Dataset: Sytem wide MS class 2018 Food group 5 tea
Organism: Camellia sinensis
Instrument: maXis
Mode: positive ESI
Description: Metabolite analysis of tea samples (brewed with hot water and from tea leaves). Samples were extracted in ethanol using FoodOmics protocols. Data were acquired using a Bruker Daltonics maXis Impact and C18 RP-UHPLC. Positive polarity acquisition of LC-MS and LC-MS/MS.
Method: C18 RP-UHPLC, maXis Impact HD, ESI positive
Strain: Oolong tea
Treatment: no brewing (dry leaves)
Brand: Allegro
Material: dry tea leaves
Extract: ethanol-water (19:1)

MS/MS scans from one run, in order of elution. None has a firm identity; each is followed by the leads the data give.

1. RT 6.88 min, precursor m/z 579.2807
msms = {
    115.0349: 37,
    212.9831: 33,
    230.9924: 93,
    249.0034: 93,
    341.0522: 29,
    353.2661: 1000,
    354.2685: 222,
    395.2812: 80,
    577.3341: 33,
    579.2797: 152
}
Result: Probably SQMG 16:0, C25H48O11S, as [M+Na]+.
Peak formulas, by exact mass: m/z 395.2812 C20H43O5S+; m/z 579.2797 precursor

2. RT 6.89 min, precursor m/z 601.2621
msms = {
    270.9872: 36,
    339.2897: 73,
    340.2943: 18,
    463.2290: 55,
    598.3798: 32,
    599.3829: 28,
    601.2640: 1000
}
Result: Formula candidates: C30H42NaO11+ (score 0.14, explains 70%). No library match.

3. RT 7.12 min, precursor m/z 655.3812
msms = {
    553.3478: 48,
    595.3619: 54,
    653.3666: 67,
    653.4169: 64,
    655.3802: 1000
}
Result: Composition C36H56NaO9+; not identified further.

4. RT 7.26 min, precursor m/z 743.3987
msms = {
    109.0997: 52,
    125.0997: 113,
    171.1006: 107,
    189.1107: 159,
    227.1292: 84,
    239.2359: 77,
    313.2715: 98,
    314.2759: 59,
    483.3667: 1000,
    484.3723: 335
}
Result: Tentatively the lipid PI 25:1;O2 (C34H63O15P, [M+H]+).
Peak formulas, by exact mass: m/z 109.0997 C8H13+; m/z 171.1006 C9H15O3+; m/z 189.1107 C9H17O4+; m/z 239.2359 C16H31O+; m/z 313.2715 C19H37O3+; m/z 483.3667 C28H51O6+

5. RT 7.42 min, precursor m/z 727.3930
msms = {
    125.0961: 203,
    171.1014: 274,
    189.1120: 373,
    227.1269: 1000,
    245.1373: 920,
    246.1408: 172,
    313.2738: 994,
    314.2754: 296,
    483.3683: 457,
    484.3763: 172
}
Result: Tentatively the lipid SQDG 25:1;O2 (C34H62O14S, [M+H]+).
Peak formulas, by exact mass: m/z 125.0961 C8H13O+; m/z 171.1014 C9H15O3+; m/z 189.1120 C9H17O4+; m/z 227.1269 C12H19O4+; m/z 245.1373 C12H21O5+; m/z 313.2738 C19H37O3+; m/z 483.3683 C28H51O6+

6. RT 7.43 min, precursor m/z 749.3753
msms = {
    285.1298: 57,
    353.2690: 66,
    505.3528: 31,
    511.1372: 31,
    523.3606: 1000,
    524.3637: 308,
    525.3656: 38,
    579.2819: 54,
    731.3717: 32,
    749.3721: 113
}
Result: Tentatively the lipid SQDG 25:1;O2 (C34H62O14S, [M+Na]+). This ion alone may not settle the call.
Peak formulas, by exact mass: m/z 353.2690 C21H37O4+; m/z 749.3721 precursor

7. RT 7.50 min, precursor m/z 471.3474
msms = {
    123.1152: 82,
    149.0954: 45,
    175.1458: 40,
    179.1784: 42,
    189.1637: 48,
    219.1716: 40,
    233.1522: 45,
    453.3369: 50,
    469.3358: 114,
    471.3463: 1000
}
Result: Composition C30H47O4+; not identified further.

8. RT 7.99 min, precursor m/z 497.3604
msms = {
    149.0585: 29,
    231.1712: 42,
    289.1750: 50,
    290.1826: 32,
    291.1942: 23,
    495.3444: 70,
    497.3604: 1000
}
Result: Ion C30H50NaO4+, likely [M+Na]+ of C30H50O4; structure open. This ion alone may not settle the call.
Peak formulas, by exact mass: m/z 149.0585 C9H9O2+; m/z 231.1712 C14H24NaO+; m/z 289.1750 C16H26NaO3+; m/z 291.1942 C18H27O3+; m/z 497.3604 precursor

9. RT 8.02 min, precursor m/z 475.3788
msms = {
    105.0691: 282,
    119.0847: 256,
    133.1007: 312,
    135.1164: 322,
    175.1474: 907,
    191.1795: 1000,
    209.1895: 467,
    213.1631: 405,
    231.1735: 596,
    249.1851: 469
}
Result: Ion C30H51O4+, likely [M+H]+ of C30H50O4; structure open.
Structure candidates for C30H50O4 [M+H]+, most likely first: CCC=CCC=CCC=CCC=CCCC(=O)OC(CCCCCC)CCCCCCC(=O)O (46%); 9-[(Z)-tetradec-9-enoyl]oxyhexadeca-7,10,13-trienoic acid, CCC=CCC=CC(C=CCCCCCC(=O)O)OC(=O)CCCCCCCC=CCCCC (24%); none of these (30%)
Peak formulas, by exact mass: m/z 105.0691 C8H9+; m/z 119.0847 C9H11+; m/z 133.1007 C10H13+; m/z 135.1164 C10H15+; m/z 175.1474 C13H19+; m/z 191.1795 C14H23+; m/z 209.1895 C14H25O+; m/z 213.1631 C16H21+; m/z 231.1735 C16H23O+; m/z 249.1851 C16H25O2+

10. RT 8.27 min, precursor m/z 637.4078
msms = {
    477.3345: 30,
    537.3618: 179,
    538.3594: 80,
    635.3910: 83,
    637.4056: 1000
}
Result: Ion C37H58NaO7+, likely [M+Na]+ of C37H58O7; structure open.

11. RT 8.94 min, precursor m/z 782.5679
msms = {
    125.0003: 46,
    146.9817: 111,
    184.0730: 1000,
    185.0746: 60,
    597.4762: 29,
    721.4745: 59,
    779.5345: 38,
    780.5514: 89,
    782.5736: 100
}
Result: Ion formula probably C44H81NO8P+.
Peak formulas, by exact mass: m/z 125.0003 C2H6O4P+; m/z 184.0730 C5H15NO4P+; m/z 782.5736 precursor

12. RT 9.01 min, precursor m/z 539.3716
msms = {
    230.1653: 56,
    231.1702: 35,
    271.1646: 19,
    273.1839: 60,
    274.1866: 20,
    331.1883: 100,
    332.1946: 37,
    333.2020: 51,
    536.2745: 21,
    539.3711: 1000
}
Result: Ion formula probably C32H52NaO5+. This ion alone may not settle the call.
Peak formulas, by exact mass: m/z 230.1653 C16H22O+•; m/z 231.1702 C14H24NaO+; m/z 271.1646 C16H24NaO2+; m/z 273.1839 C18H25O2+; m/z 333.2020 C18H30NaO4+; m/z 539.3711 precursor

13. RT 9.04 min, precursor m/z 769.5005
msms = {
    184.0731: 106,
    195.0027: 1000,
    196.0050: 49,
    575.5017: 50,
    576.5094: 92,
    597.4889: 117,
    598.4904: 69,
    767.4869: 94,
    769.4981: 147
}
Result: Ion C40H75NaO10P+, likely [M+Na]+ of C40H75O10P; structure open.
Peak formulas, by exact mass: m/z 184.0731 C9H12O4+•; m/z 195.0027 C3H9NaO6P+; m/z 597.4889 C39H65O4+; m/z 769.4981 precursor

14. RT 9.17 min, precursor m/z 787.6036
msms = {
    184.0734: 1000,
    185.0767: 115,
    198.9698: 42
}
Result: Composition C44H85NO8P+; not identified further. The selected precursor is its M+1 isotope peak.

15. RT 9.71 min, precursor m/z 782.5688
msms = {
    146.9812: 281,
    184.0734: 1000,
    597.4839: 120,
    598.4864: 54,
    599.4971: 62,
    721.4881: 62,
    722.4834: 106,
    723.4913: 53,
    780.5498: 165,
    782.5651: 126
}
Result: Ion formula probably C44H81NO8P+.
Peak formulas, by exact mass: m/z 184.0734 C5H15NO4P+; m/z 722.4834 C41H71O8P+•; m/z 723.4913 C41H72O8P+; m/z 782.5651 precursor

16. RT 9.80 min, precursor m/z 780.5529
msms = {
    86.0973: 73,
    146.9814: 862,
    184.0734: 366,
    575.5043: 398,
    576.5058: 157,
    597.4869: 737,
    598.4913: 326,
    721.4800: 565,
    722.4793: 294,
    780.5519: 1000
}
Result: Tentatively the lipid PC 34:2 (C42H80NO8P, [M+Na]+).
Peak formulas, by exact mass: m/z 86.0973 C5H12N+; m/z 146.9814 C2H5NaO4P+; m/z 721.4800 C39H71NaO8P+; m/z 722.4793 C39H72NaO8P+•; m/z 780.5519 precursor

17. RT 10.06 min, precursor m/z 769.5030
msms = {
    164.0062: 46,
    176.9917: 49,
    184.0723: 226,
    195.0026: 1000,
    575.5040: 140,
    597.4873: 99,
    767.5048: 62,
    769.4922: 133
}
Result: Ion formula probably C40H75NaO10P+.
Peak formulas, by exact mass: m/z 176.9917 C3H7NaO5P+; m/z 184.0723 C9H12O4+•; m/z 195.0026 C3H9NaO6P+; m/z 575.5040 C37H67O4+; m/z 769.4922 precursor

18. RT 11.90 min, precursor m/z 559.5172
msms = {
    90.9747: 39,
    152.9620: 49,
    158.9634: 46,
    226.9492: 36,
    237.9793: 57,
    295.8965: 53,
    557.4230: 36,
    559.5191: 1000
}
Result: Composition C34H68N2NaO2+; not identified further. This ion alone may not settle the call.

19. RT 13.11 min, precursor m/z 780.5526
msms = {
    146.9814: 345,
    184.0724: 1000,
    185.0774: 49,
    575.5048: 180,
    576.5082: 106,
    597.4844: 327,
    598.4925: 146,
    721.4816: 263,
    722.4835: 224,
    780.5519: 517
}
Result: Ion formula probably C42H80NNaO8P+.
Peak formulas, by exact mass: m/z 146.9814 C2H5NaO4P+; m/z 722.4835 C39H72NaO8P+•; m/z 780.5519 precursor
